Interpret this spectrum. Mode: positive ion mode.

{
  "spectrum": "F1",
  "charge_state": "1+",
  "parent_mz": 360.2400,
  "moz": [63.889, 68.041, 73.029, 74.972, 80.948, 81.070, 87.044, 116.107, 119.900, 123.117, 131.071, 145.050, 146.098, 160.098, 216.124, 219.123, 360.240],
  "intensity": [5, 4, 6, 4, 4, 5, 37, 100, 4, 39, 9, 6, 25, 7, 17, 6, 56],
  "label": ["", "", "C3H5O2+", "", "", "C6H9+", "C4H7O2+", "C6H14NO+", "", "C9H15+", "C6H11O3+", "C6H9O4+", "", "C7H14NO3+", "C10H18NO4+ (C8H16O2 lost)", "C10H19O5+ (C8H15NO lost)", "precursor"]
}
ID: Ion C18H34NO6+, likely [M+H]+ of C18H33NO6; structure open. This scan alone may not settle the call. Confidence 0.82. Retention time: 93 s.

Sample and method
Source given for the study: environmental samples
Acquired on: Q Exactive
Preparation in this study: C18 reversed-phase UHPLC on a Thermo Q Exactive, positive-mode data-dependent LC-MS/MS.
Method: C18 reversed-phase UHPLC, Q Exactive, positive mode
Dataset: EMP 500 Metabolomics
Tags: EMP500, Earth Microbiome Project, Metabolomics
